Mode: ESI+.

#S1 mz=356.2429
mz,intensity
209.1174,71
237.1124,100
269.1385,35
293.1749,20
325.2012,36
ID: Ion C19H34NO5+, likely [M+NH4]+ of C19H30O5; structure open. This scan alone may not settle the call. Estimated probability 0.84. It comes off at 10.0 min.
Peak formulas, by exact mass: 325.2012 = C18H29O5+ (loss of CH5N); 293.1749 = C17H25O4+ (loss of C2H9NO); 269.1385 = C14H21O5+ (loss of C5H13N); 209.1174 = C12H17O3+ (loss of C7H17NO2)

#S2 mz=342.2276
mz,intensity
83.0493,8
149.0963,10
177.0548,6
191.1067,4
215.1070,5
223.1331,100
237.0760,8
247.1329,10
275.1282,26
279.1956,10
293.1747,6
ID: Ion C18H32NO5+, likely [M+NH4]+ of C18H28O5; structure open. Estimated probability 0.87. It comes off at 9.9 min.
Peak formulas, by exact mass: 293.1747 = C17H25O4+ (loss of CH7NO); 279.1956 = C17H27O3+ (loss of CH5NO2); 247.1329 = C15H19O3+ (loss of C3H13NO2); 223.1331 = C13H19O3+ (loss of C5H13NO2); 177.0548 = C10H9O3+ (loss of C8H23NO2); 149.0963 = C10H13O+ (loss of C8H19NO4); 83.0493 = C5H7O+

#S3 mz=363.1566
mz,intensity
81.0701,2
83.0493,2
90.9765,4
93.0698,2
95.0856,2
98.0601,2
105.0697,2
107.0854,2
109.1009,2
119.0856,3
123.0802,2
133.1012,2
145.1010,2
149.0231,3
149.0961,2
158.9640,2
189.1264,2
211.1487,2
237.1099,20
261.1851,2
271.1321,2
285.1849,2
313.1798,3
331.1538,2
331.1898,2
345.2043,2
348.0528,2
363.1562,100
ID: Tentative composition C18H28KO5+. Another ion of the same compound would help confirm this. It comes off at 10.0 min.

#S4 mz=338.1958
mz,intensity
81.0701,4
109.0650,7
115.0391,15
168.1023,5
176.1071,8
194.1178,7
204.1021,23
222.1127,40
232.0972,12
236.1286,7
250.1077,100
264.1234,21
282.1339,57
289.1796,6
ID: Ion C18H28NO5+, likely [M+H]+ of C18H27NO5; structure open. Estimated probability 0.87. It comes off at 10.0 min.
Peak formulas, by exact mass: 282.1339 = C14H20NO5+ (loss of C4H8); 264.1234 = C14H18NO4+ (loss of C4H10O); 250.1077 = C13H16NO4+ (loss of C5H12O); 236.1286 = C13H18NO3+ (loss of C5H10O2); 222.1127 = C12H16NO3+ (loss of C6H12O2); 204.1021 = C12H14NO2+ (loss of C6H14O3); 194.1178 = C11H16NO2+ (loss of C7H12O3); 176.1071 = C11H14NO+ (loss of C7H14O4); 168.1023 = C9H14NO2+ (loss of C9H14O3); 115.0391 = C5H7O3+; 109.0650 = C7H9O+; 81.0701 = C6H9+

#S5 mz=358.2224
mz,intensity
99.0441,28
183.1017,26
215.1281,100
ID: Tentative composition C18H32NO6+. This scan alone may not settle the call. Estimated probability 0.89. It comes off at 10.0 min.
Peak formulas, by exact mass: 215.1281 = C11H19O4+ (loss of C7H13NO2); 183.1017 = C10H15O3+ (loss of C8H17NO3); 99.0441 = C5H7O2+

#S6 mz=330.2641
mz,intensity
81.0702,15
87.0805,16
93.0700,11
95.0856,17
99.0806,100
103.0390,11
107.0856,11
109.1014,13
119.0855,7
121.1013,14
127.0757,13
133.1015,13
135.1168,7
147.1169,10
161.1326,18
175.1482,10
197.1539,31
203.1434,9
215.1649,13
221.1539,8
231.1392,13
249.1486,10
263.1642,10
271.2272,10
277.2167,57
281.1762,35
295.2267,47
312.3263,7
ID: Ion C18H36NO4+, likely [M+NH4]+ of C18H32O4; structure open. Estimated probability 0.90. It comes off at 10.0 min.
Peak formulas, by exact mass: 295.2267 = C18H31O3+ (loss of H2O + NH3); 277.2167 = C18H29O2+ (loss of 2 H2O + NH3); 271.2272 = C16H31O3+ (loss of C2H5NO); 215.1649 = C12H23O3+ (loss of C6H13NO); 197.1539 = C12H21O2+ (loss of C6H15NO2); 175.1482 = C13H19+ (loss of C5H17NO4); 161.1326 = C12H17+ (loss of C6H19NO4); 147.1169 = C11H15+ (loss of C7H21NO4); 135.1168 = C10H15+ (loss of C8H21NO4); 133.1015 = C10H13+ (loss of C8H23NO4); 127.0757 = C7H11O2+; 121.1013 = C9H13+; 119.0855 = C9H11+; 109.1014 = C8H13+; 107.0856 = C8H11+; 103.0390 = C4H7O3+; 99.0806 = C6H11O+; 95.0856 = C7H11+; 93.0700 = C7H9+; 87.0805 = C5H11O+; 81.0702 = C6H9+

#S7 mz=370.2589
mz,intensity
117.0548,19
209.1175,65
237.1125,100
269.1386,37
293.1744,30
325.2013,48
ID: Tentative composition C20H36NO5+. Estimated probability 0.58. It comes off at 10.1 min.
Peak formulas, by exact mass: 325.2013 = C18H29O5+ (loss of C2H7N); 293.1744 = C17H25O4+ (loss of C3H11NO); 269.1386 = C14H21O5+ (loss of C6H15N); 209.1175 = C12H17O3+ (loss of C8H19NO2); 117.0548 = C5H9O3+

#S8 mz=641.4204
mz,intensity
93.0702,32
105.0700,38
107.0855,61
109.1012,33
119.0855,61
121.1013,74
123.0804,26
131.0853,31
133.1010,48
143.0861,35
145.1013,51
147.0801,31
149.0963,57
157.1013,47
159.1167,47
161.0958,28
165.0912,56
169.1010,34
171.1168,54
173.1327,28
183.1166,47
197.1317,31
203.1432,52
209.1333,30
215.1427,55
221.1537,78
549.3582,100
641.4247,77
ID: Ranked ion formulas (unconfirmed): C42H57O5+ 0.79. Top candidate: [M+H]+ of C42H56O5. Assuming C42H57O5+: main product ions: 549.3582 C35H49O5+, 221.1537 C14H21O2+, 215.1427 C15H19O+, 209.1333 C16H17+, 203.1432 C14H19O+, 197.1317 C15H17+, 183.1166 C14H15+, 173.1327 C13H17+, 171.1168 C13H15+, 169.1010 C13H13+, 165.0912 C10H13O2+, 161.0958 C11H13O+, 159.1167 C12H15+, 157.1013 C12H13+, 149.0963 C10H13O+, 147.0801 C10H11O+, 145.1013 C11H13+, 143.0861 C11H11+, 133.1010 C10H13+, 131.0853 C10H11+, 123.0804 C8H11O+, 121.1013 C9H13+, 119.0855 C9H11+, 109.1012 C8H13+, 107.0855 C8H11+, 105.0700 C8H9+, 93.0702 C7H9+. It comes off at 9.9 min.

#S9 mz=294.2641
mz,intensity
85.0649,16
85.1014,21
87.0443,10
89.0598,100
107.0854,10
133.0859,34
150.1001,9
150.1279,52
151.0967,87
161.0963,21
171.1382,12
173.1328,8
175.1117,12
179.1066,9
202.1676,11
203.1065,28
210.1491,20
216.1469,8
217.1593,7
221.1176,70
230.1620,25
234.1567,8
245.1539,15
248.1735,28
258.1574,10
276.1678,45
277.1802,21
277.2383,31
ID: Tentative composition C15H36NO4+. Estimated probability 0.54. It comes off at 9.9 min.
Peak formulas, by exact mass: 277.2383 = C15H33O4+ (loss of NH3); 151.0967 = C6H15O4+ (loss of C9H21N); 150.1279 = C10H16N+ (loss of C5H20O4); 107.0854 = C8H11+ (loss of C7H25NO4); 87.0443 = C4H7O2+; 85.1014 = C6H13+; 85.0649 = C5H9O+

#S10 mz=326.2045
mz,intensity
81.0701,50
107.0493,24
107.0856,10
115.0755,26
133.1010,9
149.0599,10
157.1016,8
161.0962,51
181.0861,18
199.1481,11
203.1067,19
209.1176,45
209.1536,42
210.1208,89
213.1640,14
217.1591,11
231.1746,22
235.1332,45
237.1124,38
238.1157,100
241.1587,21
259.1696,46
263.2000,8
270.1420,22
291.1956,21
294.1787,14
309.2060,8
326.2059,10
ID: Losses from the precursor: CH4O to 294.1787, C4H8 to 270.1420. Fragments with one fitting formula: 115.0755 C6H11O2+, 107.0856 C8H11+, 107.0493 C7H7O+, 81.0701 C6H9+. It comes off at 10.1 min.

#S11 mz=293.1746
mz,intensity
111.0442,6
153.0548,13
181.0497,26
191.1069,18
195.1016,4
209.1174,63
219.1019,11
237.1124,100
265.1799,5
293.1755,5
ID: Ion C17H25O4+, likely [M+H]+ of C17H24O4; structure open. Estimated probability 0.84. It comes off at 10.0 min.
Peak formulas, by exact mass: 293.1755 = C17H25O4+ precursor; 265.1799 = C16H25O3+ (loss of CO); 237.1124 = C13H17O4+ (loss of C4H8); 219.1019 = C13H15O3+ (loss of C4H10O); 209.1174 = C12H17O3+ (loss of C5H8O); 195.1016 = C11H15O3+ (loss of C6H10O); 191.1069 = C12H15O2+ (loss of C5H10O2); 181.0497 = C9H9O4+ (loss of C8H16); 153.0548 = C8H9O3+ (loss of C9H16O); 111.0442 = C6H7O2+ (loss of C11H18O2)

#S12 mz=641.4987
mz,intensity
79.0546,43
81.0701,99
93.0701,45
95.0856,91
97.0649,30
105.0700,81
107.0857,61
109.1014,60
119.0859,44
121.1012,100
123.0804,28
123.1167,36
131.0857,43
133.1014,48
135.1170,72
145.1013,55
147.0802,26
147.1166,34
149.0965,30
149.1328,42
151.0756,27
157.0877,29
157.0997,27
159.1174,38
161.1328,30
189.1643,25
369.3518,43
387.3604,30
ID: Ion C37H69O8+, likely [M+H]+ of C37H68O8; structure open. Estimated probability 0.88. It comes off at 9.9 min.
Peak formulas, by exact mass: 189.1643 = C14H21+; 161.1328 = C12H17+; 159.1174 = C12H15+; 151.0756 = C9H11O2+; 149.1328 = C11H17+; 149.0965 = C10H13O+; 147.1166 = C11H15+; 147.0802 = C10H11O+; 145.1013 = C11H13+; 135.1170 = C10H15+; 133.1014 = C10H13+; 131.0857 = C10H11+; 123.1167 = C9H15+; 123.0804 = C8H11O+; 121.1012 = C9H13+; 119.0859 = C9H11+; 109.1014 = C8H13+; 107.0857 = C8H11+; 105.0700 = C8H9+; 97.0649 = C6H9O+; 95.0856 = C7H11+; 93.0701 = C7H9+; 81.0701 = C6H9+; 79.0546 = C6H7+

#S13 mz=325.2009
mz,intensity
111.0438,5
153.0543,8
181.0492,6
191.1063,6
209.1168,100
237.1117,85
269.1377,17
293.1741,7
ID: Ion C18H29O5+, likely [M+H]+ of C18H28O5; structure open. Estimated probability 0.84. It comes off at 10.0 min.
Peak formulas, by exact mass: 293.1741 = C17H25O4+ (loss of CH4O); 269.1377 = C14H21O5+ (loss of C4H8); 237.1117 = C13H17O4+ (loss of C5H12O); 209.1168 = C12H17O3+ (loss of C6H12O2); 191.1063 = C12H15O2+ (loss of C6H14O3); 181.0492 = C9H9O4+ (loss of C9H20O); 153.0543 = C8H9O3+ (loss of C10H20O2); 111.0438 = C6H7O2+

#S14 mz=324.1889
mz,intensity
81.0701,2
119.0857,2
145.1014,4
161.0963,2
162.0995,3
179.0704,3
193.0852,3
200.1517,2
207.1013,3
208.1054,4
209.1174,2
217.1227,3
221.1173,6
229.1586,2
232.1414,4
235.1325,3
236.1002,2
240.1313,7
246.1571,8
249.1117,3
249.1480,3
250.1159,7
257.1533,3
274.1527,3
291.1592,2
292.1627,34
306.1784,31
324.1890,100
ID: Tentative composition C18H27O5+. The selected precursor is its M+1 isotope peak. It comes off at 10.0 min.

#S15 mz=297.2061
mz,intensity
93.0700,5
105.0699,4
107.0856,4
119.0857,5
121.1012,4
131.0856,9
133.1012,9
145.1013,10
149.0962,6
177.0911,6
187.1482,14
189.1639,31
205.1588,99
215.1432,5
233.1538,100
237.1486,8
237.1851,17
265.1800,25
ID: Ion C17H29O4+, likely [M+H]+ of C17H28O4; structure open. Estimated probability 0.86. It comes off at 9.8 min.
Peak formulas, by exact mass: 265.1800 = C16H25O3+ (loss of CH4O); 237.1851 = C15H25O2+ (loss of C2H4O2); 237.1486 = C14H21O3+ (loss of C3H8O); 233.1538 = C15H21O2+ (loss of C2H8O2); 215.1432 = C15H19O+ (loss of C2H10O3); 205.1588 = C14H21O+ (loss of C3H8O3); 189.1639 = C14H21+ (loss of C3H8O4); 187.1482 = C14H19+ (loss of C3H10O4); 149.0962 = C10H13O+ (loss of C7H16O3); 145.1013 = C11H13+ (loss of C6H16O4); 133.1012 = C10H13+ (loss of C7H16O4); 131.0856 = C10H11+ (loss of C7H18O4); 121.1012 = C9H13+ (loss of C8H16O4); 119.0857 = C9H11+ (loss of C8H18O4); 107.0856 = C8H11+ (loss of C9H18O4); 105.0699 = C8H9+ (loss of C9H20O4); 93.0700 = C7H9+

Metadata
Source given for the study: Ocean Environmental Samples
Mass spectrometer: Q Exactive
Study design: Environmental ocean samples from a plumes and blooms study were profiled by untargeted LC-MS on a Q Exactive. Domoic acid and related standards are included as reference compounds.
Sample: method: Q Exactive LC-MS
Title: 220420 PlumesBlooms EnvMetabOrbi
Keywords: Ocean
MassIVE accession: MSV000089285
